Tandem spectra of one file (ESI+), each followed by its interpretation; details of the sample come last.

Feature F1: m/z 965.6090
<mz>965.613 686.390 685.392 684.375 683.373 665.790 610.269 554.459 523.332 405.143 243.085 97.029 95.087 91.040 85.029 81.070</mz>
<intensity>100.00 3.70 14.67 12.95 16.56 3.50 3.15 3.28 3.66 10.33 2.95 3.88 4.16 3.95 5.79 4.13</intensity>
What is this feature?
A weak lead: PI 42:4, C51H91O13P, [M+Na]+. A better scan would help confirm this. RT = 6.9 min.
Peaks: 965.613 C51H91NaO13P+ (precursor) | 683.373 C30H61NaO13P+ | 405.143 C19H27NaO6P+ | 243.085 C9H16NaO6+ | 97.029 C5H5O2+ | 95.087 C7H11+ | 91.040 C3H7O3+ | 85.029 C4H5O2+ | 81.070 C6H9+

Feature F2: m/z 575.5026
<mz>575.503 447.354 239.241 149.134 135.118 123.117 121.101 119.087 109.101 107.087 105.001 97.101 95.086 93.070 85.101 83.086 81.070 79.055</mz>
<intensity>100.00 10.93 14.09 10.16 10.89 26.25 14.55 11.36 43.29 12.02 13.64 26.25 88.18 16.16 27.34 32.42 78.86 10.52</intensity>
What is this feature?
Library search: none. Candidate ion formulas, none certain: C37H67O4+ (53% of fragment height). Fragments with one fitting formula: 123.117 C9H15+, 121.101 C9H13+, 109.101 C8H13+, 97.101 C7H13+, 95.086 C7H11+, 93.070 C7H9+, 85.101 C6H13+, 81.070 C6H9+. RT = 6.9 min

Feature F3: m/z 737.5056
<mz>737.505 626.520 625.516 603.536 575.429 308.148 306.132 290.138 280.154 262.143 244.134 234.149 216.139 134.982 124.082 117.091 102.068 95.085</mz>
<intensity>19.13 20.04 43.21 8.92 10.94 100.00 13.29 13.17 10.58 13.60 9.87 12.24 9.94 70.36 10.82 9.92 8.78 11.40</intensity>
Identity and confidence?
Best ion formula, uncertain: C40H75NaO8P+. This ion alone may not settle the call. RT = 6.7 min

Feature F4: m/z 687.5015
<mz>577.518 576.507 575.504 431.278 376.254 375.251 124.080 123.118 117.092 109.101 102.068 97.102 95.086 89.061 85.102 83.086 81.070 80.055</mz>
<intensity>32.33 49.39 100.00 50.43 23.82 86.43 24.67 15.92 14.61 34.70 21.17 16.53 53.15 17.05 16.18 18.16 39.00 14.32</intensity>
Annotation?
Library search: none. No formula scored well. Fragments with one fitting formula: 109.101 C8H13+, 95.086 C7H11+, 81.070 C6H9+. RT = 6.7 min

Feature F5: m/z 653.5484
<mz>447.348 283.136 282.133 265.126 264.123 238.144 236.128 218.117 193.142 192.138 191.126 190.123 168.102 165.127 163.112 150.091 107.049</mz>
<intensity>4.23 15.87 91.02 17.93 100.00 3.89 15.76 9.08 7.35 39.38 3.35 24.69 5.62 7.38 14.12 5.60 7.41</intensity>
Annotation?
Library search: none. No formula scored well. Fragments with one fitting formula: 165.127 C11H17O+, 163.112 C11H15O+, 150.091 C9H12NO+, 107.049 C7H7O+. RT = 6.8 min

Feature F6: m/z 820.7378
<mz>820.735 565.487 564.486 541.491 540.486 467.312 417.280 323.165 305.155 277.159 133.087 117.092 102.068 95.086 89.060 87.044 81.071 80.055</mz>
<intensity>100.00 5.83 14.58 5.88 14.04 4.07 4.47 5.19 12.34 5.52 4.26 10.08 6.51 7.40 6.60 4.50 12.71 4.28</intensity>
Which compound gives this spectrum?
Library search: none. No formula scored well. Fragments with one fitting formula: 133.087 C6H13O3+, 95.086 C7H11+, 89.060 C4H9O2+, 87.044 C4H7O2+. RT = 6.9 min

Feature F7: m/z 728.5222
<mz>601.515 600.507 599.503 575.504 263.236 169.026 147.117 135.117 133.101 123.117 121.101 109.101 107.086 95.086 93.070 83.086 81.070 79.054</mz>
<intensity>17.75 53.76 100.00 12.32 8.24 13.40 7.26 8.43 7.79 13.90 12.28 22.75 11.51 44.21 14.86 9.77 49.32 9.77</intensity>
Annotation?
[M+NH4]+ of C40H71O8P; probably CCCCCC=CCC=CCCCCCCCC(=O)OCC(COP(=O)(O)OC)OC(=O)CCCCCCCC=CCC=CCCCCC or a near isomer. RT = 7.0 min.
Peaks: 599.503 C39H67O4+ | 575.504 C37H67O4+ | 263.236 C18H31O+ | 169.026 C4H10O5P+ | 147.117 C11H15+ | 135.117 C10H15+ | 133.101 C10H13+ | 123.117 C9H15+ | 121.101 C9H13+ | 109.101 C8H13+ | 107.086 C8H11+ | 95.086 C7H11+ | 93.070 C7H9+ | 83.086 C6H11+ | 81.070 C6H9+ | 79.054 C6H7+
Candidates for C40H71O8P [M+NH4]+, with the chance of each: CCCCCC=CCC=CCCCCCCCC(=O)OCC(COP(=O)(O)OC)OC(=O)CCCCCCCC=CCC=CCCCCC 0.72 | CCC=CCC=CCC=CCCCCCCCCCC(=O)OC(COC(=O)CCCCCCCC=CCCCCCC)COP(=O)(O)OC 0.03 | something else 0.25

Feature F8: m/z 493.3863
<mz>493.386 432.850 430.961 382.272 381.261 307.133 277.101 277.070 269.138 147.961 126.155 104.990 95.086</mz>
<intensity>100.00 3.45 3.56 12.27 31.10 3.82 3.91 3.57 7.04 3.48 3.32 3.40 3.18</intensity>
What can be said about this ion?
Best ion formula, uncertain: C28H54NaO5+. A better scan would help confirm this. RT = 6.8 min

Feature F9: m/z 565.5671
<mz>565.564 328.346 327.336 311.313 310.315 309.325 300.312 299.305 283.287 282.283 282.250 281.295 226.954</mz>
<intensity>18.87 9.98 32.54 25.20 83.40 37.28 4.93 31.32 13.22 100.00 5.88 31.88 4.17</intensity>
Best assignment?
Composition C36H73N2O2+; not identified further. A better scan would help confirm this. Some main peaks are unassigned, so the spectrum may be mixed. RT = 6.9 min

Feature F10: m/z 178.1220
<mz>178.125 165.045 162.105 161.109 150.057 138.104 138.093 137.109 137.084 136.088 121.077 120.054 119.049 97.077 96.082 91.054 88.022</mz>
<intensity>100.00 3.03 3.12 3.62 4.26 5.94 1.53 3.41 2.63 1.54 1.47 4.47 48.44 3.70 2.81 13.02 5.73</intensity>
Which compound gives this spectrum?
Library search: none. Candidate ion formulas, none certain: C11H16NO+ (52% of fragment height). Mass differences fit C3H9N to 119.049. Fragments with one fitting formula: 91.054 C7H7+. RT = 6.9 min

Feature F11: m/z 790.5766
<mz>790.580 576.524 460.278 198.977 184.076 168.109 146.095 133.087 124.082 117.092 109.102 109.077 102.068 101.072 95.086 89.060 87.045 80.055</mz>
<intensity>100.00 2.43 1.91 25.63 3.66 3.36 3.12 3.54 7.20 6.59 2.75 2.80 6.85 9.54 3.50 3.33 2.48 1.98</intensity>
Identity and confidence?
Best ion formula, uncertain: C44H81NNaO9+. This ion alone may not settle the call. RT = 6.9 min

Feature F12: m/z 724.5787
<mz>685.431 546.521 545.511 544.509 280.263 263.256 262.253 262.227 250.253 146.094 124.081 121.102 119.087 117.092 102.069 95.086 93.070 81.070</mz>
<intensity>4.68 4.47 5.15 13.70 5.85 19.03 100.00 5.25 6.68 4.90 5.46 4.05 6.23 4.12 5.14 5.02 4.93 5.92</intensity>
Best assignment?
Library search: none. No formula scored well. Fragments with one fitting formula: 95.086 C7H11+, 81.070 C6H9+. RT = 6.8 min

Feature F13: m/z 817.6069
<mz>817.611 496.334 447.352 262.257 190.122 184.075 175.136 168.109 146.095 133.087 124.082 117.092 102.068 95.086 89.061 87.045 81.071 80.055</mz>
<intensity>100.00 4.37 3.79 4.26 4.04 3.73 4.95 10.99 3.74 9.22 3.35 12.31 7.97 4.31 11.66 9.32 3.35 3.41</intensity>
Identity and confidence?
Best ion formula, uncertain: C44H86N2O9P+. RT = 6.9 min

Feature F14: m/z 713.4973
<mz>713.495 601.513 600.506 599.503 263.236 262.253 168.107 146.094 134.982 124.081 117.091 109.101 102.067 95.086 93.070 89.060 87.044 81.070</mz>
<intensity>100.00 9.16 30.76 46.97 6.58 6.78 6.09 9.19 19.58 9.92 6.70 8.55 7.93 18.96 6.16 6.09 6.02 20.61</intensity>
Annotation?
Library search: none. No formula scored well. Fragments with one fitting formula: 117.091 C6H13O2+, 109.101 C8H13+, 95.086 C7H11+, 93.070 C7H9+, 89.060 C4H9O2+, 87.044 C4H7O2+, 81.070 C6H9+. RT = 6.8 min

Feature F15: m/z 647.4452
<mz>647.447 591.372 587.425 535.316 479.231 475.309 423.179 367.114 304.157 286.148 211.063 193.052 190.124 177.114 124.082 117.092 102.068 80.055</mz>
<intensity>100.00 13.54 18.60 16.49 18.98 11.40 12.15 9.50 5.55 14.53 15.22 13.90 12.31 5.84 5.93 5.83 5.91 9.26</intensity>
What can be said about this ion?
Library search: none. No formula scored well. Mass differences fit C2H4O2 to 587.425. RT = 6.7 min

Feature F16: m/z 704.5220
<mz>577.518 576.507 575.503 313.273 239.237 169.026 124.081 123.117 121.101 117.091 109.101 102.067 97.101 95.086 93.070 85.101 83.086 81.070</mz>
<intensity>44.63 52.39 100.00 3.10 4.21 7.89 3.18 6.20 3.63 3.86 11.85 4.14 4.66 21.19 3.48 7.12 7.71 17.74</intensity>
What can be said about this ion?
C38H75NO8P+; most likely C38H71O8P as [M+NH4]+. No structure assigned. Class: Glycerophospholipids. RT = 6.9 min.
Peaks: 577.518 C37H69O4+ | 575.503 C37H67O4+ | 239.237 C16H31O+ | 169.026 C4H10O5P+ | 123.117 C9H15+ | 109.101 C8H13+ | 97.101 C7H13+ | 95.086 C7H11+ | 85.101 C6H13+ | 83.086 C6H11+ | 81.070 C6H9+
Candidates for C38H71O8P [M+NH4]+, with the chance of each: CCCCCC=CCC=CCCCCCCCC(=O)OC(COC(=O)CCCCCCCCCCCCCCC)COP(=O)(O)OC 0.30 | CCCCCC=CCC=CCCCCCCCC(=O)OCC(COP(=O)(O)OC)OC(=O)CCCCCCCCCCCCCCC (in silico) 0.04 | something else 0.66

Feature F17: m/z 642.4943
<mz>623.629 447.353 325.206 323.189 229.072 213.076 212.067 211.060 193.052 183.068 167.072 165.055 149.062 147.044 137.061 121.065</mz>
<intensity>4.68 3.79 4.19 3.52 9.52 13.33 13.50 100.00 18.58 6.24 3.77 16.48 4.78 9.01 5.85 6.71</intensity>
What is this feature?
Tentatively 4,6-bis(tridecoxycarbonyl)cyclohexane-1,3-dicarboxylic acid, CCCCCCCCCCCCCOC(=O)C1CC(C(=O)OCCCCCCCCCCCCC)C(C(=O)O)CC1C(=O)O or a related isomer (C36H64O8, [M+NH4]+). Class: Carboxylic acids and derivatives. RT = 6.7 min.
Peaks: 229.072 C10H13O6+ | 213.076 C10H13O5+ | 211.060 C10H11O5+ | 193.052 C13H7NO+• | 165.055 C9H9O3+ | 147.044 C9H7O2+ | 121.065 C8H9O+

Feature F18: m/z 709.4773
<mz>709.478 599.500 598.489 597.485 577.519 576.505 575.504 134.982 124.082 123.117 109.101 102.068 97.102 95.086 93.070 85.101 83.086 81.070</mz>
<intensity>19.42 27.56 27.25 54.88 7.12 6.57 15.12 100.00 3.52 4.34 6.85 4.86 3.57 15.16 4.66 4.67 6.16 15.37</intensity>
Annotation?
Tentatively CCCCCC=CCC=CCCCCCCCCCC(=O)OC(COC(=O)CCCCCCCCCCCCC)COP(=O)(O)OC or a related isomer (C38H71O8P, [M+Na]+). Class: Glycerophospholipids. RT = 6.9 min.
Peaks: 709.478 C38H71NaO8P+ (precursor) | 599.500 C37H68NaO4+ | 134.982 CH5NaO4P+ | 123.117 C9H15+ | 109.101 C8H13+ | 95.086 C7H11+ | 93.070 C7H9+ | 85.101 C6H13+ | 83.086 C6H11+ | 81.070 C6H9+
Candidates for C38H71O8P [M+Na]+, with the chance of each: CCCCCC=CCC=CCCCCCCCC(=O)OC(COC(=O)CCCCCCCCCCCCCCC)COP(=O)(O)OC 0.21 | CCCC=CCC=CCCCCCCCC(=O)OC(COC(=O)CCCCCCCCCCCCCCCCC)COP(=O)(O)OC 0.04 | CCCCCC=CCC=CCCCCCCCCCC(=O)OC(COC(=O)CCCCCCCCCCCCC)COP(=O)(O)OC 0.03 | CCCCCCC=CCC=CCCCCCCCC(=O)OC(COC(=O)CCCCCCCCCCCCCC)COP(=O)(O)OC 0.03 | something else 0.69

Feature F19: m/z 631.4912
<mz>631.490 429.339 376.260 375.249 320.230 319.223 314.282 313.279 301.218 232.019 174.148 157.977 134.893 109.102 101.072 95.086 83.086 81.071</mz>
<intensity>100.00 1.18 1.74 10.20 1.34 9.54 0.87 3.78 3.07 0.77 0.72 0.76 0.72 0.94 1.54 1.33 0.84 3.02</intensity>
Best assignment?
Best ion formula, uncertain: C37H68NaO6+. RT = 6.7 min.
Peaks: 631.490 C37H68NaO6+ (precursor) | 375.249 C21H36NaO4+ | 319.223 C18H32NaO3+ | 109.102 C8H13+ | 95.086 C7H11+ | 83.086 C6H11+ | 81.071 C6H9+

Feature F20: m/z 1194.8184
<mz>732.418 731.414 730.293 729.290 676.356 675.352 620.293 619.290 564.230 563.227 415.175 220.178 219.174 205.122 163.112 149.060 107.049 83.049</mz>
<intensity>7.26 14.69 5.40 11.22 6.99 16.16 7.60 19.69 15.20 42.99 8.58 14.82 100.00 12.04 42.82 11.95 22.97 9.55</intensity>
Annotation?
Likely Antioxidant 1010, CC(C)(C)c1cc(CCC(=O)OCC(COC(=O)CCc2cc(C(C)(C)C)c(O)c(C(C)(C)C)c2)(COC(=O)CCc2cc(C(C)(C)C)c(O)c(C(C)(C)C)c2)COC(=O)CCc2cc(C(C)(C)C)c(O)c(C(C)(C)C)c2)cc(C(C)(C)C)c1O (C73H108O12, [M+NH4]+). RT = 6.8 min.
Peaks: 731.414 C44H59O9+ | 729.290 C41H45O12+ | 675.352 C40H51O9+ | 415.175 C23H27O7+ | 219.174 C15H23O+ (*Cc1cc(C(C)(C)C)c(O)c(C(C)(C)C)c1) | 205.122 C13H17O2+ | 163.112 C11H15O+ | 149.060 C9H9O2+ | 107.049 C7H7O+ hydroxybenzyl | 83.049 C5H7O+
Candidates for C73H108O12 [M+NH4]+, with the chance of each: Antioxidant 1010, CC(C)(C)c1cc(CCC(=O)OCC(COC(=O)CCc2cc(C(C)(C)C)c(O)c(C(C)(C)C)c2)(COC(=O)CCc2cc(C(C)(C)C)c(O)c(C(C)(C)C)c2)COC(=O)CCc2cc(C(C)(C)C)c(O)c(C(C)(C)C)c2)cc(C(C)(C)C)c1O 0.84 | something else 0.16

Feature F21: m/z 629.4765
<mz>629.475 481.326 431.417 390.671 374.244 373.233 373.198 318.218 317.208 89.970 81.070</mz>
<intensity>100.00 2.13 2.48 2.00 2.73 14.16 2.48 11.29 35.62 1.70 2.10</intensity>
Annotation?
Best ion formula, uncertain: C37H66NaO6+. RT = 6.8 min.
Peaks: 629.475 C37H66NaO6+ (precursor) | 373.198 C20H30NaO5+ | 317.208 C18H30NaO3+ | 81.070 C6H9+

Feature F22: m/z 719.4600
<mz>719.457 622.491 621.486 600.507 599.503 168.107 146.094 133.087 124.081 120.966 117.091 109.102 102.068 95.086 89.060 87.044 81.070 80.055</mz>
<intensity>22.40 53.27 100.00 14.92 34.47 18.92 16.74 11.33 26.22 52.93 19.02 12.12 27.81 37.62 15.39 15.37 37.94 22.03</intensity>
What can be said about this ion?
A weak lead: PA 36:4, C39H69O8P, [M+Na]+. This ion alone may not settle the call. RT = 6.9 min.
Peaks: 719.457 C39H69NaO8P+ (precursor) | 622.491 C39H67NaO4+• | 621.486 C39H66NaO4+ (loss of H3PO4) | 599.503 C37H68NaO4+ | 117.091 C6H13O2+ | 95.086 C7H11+ | 87.044 C4H7O2+ | 81.070 C6H9+

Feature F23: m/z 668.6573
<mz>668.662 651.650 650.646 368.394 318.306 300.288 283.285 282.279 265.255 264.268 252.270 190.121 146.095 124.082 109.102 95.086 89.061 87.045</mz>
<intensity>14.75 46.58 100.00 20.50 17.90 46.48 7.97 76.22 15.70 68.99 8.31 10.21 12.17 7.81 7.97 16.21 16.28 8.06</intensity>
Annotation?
Probably Cer 42:0;O3, C42H85NO4, as [M+H]+. RT = 7.0 min.
Peaks: 668.662 C42H86NO4+ (precursor) | 650.646 C42H84NO3+ (loss of H2O) | 300.288 C18H38NO2+ | 282.279 C18H36NO+ | 264.268 C18H34N+ | 109.102 C8H13+ | 95.086 C7H11+ | 87.045 C4H7O2+

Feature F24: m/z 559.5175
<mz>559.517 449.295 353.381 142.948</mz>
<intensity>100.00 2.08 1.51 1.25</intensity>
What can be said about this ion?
Composition C34H68N2NaO2+; not identified further. This ion alone may not settle the call. RT = 6.9 min

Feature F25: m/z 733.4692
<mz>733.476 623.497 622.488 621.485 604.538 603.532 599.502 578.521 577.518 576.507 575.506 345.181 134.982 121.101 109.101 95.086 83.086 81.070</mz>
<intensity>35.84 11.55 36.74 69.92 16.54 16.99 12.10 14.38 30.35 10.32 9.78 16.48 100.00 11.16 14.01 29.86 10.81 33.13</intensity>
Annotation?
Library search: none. No formula scored well. Fragments with one fitting formula: 121.101 C9H13+, 109.101 C8H13+, 95.086 C7H11+, 83.086 C6H11+, 81.070 C6H9+. RT = 6.8 min

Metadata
Organism: Zea mays with Bacillus subtilis
Mass spectrometer: Q-Exactive
Preparation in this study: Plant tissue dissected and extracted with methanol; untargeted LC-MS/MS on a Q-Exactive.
Material: corn plant tissue
Extract: methanol
Treatment: Bacillus subtilis inoculation
Dataset: Corn-Bacillus Interaction V
Tags: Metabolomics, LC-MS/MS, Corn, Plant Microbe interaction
